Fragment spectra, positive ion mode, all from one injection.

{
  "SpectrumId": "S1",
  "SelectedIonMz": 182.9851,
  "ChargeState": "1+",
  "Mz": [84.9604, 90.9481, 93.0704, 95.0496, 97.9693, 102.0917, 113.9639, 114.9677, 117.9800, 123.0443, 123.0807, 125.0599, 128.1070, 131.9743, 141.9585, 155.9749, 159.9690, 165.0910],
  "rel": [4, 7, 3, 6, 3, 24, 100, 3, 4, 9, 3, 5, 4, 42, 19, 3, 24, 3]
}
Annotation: Reads as iron adduct ion (FeC5H7N2O2+). tR 0.8 min.

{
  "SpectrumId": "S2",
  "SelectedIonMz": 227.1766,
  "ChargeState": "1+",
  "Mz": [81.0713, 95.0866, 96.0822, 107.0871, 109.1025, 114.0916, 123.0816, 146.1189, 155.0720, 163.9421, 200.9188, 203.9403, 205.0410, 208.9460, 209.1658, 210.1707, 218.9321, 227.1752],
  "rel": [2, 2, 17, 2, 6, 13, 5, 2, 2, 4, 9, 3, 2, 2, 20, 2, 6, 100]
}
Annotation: Best ion formula, uncertain: C12H23N2O2+. tR 0.8 min.

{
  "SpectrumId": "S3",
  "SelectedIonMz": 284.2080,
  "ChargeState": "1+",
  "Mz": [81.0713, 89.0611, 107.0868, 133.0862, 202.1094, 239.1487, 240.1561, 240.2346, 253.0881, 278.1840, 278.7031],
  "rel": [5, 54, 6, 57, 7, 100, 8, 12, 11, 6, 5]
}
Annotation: C12H30NO6+; most likely C12H26O6 as [M+NH4]+. No structure assigned. Class: Organooxygen compounds. A better scan would help confirm this. tR 0.9 min.
Fragment ions: 107.0868 C8H11+; 133.0862 C6H13O3+; 239.1487 C10H23O6+
Possible structures for C12H26O6 [M+NH4]+ (probability): 0.44 3,6,9,12,15-Pentaoxaheptadecan-1-ol, CCOCCOCCOCCOCCOCCO; 0.56 other

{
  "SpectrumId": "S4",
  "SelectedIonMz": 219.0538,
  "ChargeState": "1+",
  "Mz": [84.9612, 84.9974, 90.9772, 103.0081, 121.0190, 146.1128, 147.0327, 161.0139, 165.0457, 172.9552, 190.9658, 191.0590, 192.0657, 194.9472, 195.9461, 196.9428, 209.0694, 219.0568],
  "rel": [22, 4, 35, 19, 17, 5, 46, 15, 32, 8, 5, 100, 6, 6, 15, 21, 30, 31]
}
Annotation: Reads as iron adduct ion (FeC5H15N4O2+). A better scan would help confirm this. tR 0.9 min.

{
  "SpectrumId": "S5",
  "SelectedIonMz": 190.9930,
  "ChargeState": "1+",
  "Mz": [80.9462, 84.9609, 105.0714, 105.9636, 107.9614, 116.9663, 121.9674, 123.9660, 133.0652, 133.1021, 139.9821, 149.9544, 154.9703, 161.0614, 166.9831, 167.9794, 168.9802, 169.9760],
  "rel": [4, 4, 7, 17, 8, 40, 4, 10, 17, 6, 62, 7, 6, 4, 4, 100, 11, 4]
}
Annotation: Likely inorganic or metal-containing ion. tR 0.9 min.

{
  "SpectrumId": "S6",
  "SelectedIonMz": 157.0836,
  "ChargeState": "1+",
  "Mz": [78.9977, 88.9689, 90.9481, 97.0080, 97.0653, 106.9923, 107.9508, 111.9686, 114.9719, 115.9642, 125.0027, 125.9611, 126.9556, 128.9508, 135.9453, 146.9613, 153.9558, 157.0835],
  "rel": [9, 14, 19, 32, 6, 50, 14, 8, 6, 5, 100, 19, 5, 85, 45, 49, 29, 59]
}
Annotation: Best ion formula, uncertain: C6H14NaO3+. This spectrum alone may not be enough to confirm it. Some main peaks are unassigned, so the spectrum may be mixed. tR 0.9 min.

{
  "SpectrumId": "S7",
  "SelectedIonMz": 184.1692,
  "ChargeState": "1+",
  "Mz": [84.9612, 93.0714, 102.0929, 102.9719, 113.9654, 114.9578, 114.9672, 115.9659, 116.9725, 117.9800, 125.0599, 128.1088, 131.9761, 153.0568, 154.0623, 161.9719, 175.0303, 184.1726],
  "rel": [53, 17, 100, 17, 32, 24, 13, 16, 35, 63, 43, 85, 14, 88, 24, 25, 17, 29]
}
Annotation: Composition C11H22NO+; not identified further. Some main peaks are unassigned, so the spectrum may be mixed. tR 0.9 min.

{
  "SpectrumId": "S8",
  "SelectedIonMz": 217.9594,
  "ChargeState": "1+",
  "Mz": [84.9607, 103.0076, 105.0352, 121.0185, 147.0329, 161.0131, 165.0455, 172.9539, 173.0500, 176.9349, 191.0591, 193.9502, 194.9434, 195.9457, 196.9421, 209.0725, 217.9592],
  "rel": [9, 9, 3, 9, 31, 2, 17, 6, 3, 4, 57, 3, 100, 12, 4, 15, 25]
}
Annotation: Likely inorganic or metal-containing ion. tR 0.9 min.

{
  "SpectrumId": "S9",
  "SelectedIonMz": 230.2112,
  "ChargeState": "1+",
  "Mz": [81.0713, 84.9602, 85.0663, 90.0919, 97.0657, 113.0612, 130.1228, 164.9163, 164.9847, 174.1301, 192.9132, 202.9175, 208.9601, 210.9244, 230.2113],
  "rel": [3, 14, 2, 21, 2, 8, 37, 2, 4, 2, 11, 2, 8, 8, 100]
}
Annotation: C13H28NO2+; most likely C13H27NO2 as [M+H]+. No structure assigned. tR 0.9 min.
Fragment ions: 90.0919 C4H12NO+; 97.0657 C6H9O+; 130.1228 C7H16NO+; 230.2113 C13H28NO2+ precursor
Possible structures for C13H27NO2 [M+H]+ (probability): 0.12 1-(4-hydroxybutyl)-2,2,6,6-tetramethylpiperidin-4-ol, CC1(C)CC(O)CC(C)(C)N1CCCCO; 0.09 1-(2-hydroxybutyl)-2,2,6,6-tetramethylpiperidin-4-ol, CCC(O)CN1C(C)(C)CC(O)CC1(C)C; 0.79 other

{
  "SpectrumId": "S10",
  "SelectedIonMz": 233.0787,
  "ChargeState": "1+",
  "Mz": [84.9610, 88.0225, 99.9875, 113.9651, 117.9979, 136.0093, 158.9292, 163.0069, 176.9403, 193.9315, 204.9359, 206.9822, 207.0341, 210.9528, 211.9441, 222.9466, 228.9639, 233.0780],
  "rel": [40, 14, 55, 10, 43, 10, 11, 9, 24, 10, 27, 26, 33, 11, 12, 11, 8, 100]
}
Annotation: Composition C11H14NaO4+; not identified further. This ion alone may not settle the call. Some main peaks are unassigned, so the spectrum may be mixed. tR 0.9 min.

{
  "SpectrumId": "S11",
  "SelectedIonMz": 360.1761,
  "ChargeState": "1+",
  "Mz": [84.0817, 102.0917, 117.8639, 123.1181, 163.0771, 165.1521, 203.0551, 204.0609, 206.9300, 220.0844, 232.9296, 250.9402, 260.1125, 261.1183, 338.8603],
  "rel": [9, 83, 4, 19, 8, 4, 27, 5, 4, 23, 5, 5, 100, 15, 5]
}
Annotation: Small ions: 102.0917 C5H12NO+, 84.0817 C5H10N+. No confident formula. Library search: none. tR 0.9 min.

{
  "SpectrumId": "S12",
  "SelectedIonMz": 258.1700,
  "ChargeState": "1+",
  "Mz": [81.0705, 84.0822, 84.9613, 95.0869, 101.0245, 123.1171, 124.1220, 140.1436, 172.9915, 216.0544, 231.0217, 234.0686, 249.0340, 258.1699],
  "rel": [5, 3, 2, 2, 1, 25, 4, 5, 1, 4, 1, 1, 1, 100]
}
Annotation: Best ion formula, uncertain: C13H24NO4+. A better scan would help confirm this. tR 1.0 min.
Fragment ions: 81.0705 C6H9+; 140.1436 C9H18N+; 258.1699 C13H24NO4+ precursor
Possible structures for C13H23NO4 [M+H]+ (probability): 0.10 COC(=O)C1CC(C)(C)N(OC(C)=O)C(C)(C)C1; 0.90 other

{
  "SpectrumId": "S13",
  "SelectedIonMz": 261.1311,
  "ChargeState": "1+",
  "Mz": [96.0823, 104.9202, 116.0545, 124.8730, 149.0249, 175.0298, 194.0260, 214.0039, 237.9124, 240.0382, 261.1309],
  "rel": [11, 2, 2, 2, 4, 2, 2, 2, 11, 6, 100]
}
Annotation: Composition C10H22NaO6+; not identified further. This ion alone may not settle the call. tR 1.0 min.

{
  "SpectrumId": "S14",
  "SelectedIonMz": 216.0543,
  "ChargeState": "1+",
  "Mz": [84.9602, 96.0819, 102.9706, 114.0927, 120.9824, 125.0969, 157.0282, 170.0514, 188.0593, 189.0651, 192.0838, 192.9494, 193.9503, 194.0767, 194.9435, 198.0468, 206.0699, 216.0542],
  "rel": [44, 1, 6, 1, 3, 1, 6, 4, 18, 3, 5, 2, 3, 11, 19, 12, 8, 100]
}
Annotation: Reads as calcium adduct ion (CaC8H13N2ONa+). tR 1.0 min.

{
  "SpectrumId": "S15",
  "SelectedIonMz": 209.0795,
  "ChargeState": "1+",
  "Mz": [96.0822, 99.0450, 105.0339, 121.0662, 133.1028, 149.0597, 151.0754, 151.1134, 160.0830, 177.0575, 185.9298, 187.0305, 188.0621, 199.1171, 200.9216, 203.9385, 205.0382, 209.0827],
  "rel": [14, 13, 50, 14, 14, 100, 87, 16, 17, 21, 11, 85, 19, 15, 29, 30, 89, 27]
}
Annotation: Best ion formula, uncertain: C9H14NaO4+. A better scan would help confirm this. Some main peaks are unassigned, so the spectrum may be mixed. tR 1.0 min.

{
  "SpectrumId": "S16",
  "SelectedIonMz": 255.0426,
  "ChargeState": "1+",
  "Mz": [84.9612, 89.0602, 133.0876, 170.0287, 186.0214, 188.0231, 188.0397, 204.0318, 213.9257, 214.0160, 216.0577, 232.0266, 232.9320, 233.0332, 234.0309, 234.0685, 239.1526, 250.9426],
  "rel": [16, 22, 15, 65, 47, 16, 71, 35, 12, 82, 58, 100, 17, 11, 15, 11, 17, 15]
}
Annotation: Reads as iron adduct ion (FeC10H14N3Na+). tR 1.0 min.

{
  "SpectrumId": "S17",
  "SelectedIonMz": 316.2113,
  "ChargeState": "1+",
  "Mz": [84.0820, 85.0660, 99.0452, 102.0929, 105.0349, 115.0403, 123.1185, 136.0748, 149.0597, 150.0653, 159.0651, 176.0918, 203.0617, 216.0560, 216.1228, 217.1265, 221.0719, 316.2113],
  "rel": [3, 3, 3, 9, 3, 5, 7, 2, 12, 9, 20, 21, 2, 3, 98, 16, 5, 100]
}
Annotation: C16H30NO5+; most likely C16H29NO5 as [M+H]+. No structure assigned. A better scan would help confirm this. tR 1.1 min.
Fragment ions: 115.0403 C5H7O3+; 149.0597 C9H9O2+; 159.0651 C7H11O4+; 176.0918 C7H14NO4+; 216.1228 C10H18NO4+; 316.2113 C16H30NO5+ precursor
Possible structures for C16H29NO5 [M+H]+ (probability): 0.44 COC(=O)CCC(=O)OCCN1C(C)(C)CC(O)CC1(C)C; 0.05 C=C(CC(=O)OC)OOCCN1C(C)(C)CC(O)CC1(C)C; 0.03 COC(=O)CCC(=O)OCCN1C(C)(C)CCC(O)C1(C)C; 0.48 other

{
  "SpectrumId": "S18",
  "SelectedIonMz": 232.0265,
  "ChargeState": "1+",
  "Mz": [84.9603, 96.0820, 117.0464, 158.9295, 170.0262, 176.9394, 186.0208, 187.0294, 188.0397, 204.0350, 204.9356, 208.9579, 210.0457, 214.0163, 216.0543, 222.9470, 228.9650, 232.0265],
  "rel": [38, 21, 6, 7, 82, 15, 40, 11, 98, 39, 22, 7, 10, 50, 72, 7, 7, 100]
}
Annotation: Precursor loses H2O to 214.0163, CH2O2 to 186.0208. No confident formula. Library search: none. tR 1.1 min.

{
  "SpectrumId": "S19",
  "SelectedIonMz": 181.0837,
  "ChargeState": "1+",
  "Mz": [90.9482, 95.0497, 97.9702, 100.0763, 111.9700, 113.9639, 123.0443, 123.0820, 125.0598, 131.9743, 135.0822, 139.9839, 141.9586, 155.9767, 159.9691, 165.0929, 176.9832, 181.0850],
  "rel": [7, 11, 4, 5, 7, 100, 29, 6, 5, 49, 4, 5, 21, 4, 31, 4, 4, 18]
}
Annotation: Composition C8H14NaO3+; not identified further. This ion alone may not settle the call. Some main peaks are unassigned, so the spectrum may be mixed. tR 1.1 min.

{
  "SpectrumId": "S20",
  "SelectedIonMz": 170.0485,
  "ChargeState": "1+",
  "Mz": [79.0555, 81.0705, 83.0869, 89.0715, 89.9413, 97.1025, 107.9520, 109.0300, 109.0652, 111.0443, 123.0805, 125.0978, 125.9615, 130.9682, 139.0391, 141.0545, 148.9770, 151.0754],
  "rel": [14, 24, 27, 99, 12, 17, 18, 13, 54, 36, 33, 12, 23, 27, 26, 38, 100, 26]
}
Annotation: Small ions: 109.0652 C7H9O+, 81.0705 C6H9+. No confident formula. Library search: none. tR 1.1 min.

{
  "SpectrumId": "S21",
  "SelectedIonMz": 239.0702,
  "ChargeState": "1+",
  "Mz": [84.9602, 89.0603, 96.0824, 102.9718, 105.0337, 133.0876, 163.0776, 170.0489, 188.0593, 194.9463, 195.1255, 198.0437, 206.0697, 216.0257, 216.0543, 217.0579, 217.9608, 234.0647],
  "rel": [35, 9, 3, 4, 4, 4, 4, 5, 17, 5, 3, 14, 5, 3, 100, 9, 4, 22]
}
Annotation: Reads as calcium adduct ion (CaC9H15N2O3+). tR 1.1 min.

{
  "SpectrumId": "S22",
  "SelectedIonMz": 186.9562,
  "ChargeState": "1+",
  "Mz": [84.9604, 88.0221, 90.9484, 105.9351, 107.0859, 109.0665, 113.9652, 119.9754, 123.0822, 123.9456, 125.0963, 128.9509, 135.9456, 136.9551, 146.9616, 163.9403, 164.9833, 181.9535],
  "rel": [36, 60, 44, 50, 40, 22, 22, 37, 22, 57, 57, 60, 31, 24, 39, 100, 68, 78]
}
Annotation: Likely inorganic or metal-containing ion. tR 1.2 min.

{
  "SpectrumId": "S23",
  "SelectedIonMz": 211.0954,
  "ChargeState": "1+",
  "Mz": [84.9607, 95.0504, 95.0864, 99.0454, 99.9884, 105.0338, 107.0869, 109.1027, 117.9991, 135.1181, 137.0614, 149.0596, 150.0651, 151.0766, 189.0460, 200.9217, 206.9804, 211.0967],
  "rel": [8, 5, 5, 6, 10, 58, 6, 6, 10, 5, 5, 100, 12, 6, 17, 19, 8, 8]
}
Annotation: Tentatively 2-(2-Hydroxyethoxy)ethyl benzoate, O=C(OCCOCCO)c1ccccc1 or a related isomer (C11H14O4, [M+H]+). Class: Benzene and substituted derivatives. tR 1.2 min.
Fragment ions: 95.0504 C6H7O+; 95.0864 C7H11+; 99.0454 C5H7O2+; 105.0338 C7H5O+; 107.0869 C8H11+; 149.0596 C9H9O2+; 151.0766 C9H11O2+; 211.0967 C11H15O4+ precursor
Possible structures for C11H14O4 [M+H]+ (probability): 0.42 2-(2-Hydroxyethoxy)ethyl benzoate, O=C(OCCOCCO)c1ccccc1; 0.58 other

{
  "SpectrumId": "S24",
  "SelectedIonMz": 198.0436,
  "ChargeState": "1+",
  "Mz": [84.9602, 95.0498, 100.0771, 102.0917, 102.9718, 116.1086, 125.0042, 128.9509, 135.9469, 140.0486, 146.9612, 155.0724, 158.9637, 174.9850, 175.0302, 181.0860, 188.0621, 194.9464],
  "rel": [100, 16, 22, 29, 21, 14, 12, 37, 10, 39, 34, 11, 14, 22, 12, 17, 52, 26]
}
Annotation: Small ions: 102.0917 C5H12NO+, 95.0498 C6H7O+. No confident formula. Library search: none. tR 1.2 min.

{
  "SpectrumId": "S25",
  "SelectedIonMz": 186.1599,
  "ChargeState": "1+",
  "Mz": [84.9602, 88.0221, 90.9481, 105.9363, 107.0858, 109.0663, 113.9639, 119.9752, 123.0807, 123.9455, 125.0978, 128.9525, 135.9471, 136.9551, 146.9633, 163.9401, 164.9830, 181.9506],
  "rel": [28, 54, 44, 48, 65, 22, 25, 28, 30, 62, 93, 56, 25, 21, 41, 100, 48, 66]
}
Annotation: No confident formula. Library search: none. tR 1.2 min.

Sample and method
Listed for the study as a whole: Homo sapiens, environmental samples
Instrument: Orbitrap (Q-Exactive)
Preparation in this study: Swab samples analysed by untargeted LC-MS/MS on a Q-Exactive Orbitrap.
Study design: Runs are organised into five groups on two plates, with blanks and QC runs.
Material: swab
Repository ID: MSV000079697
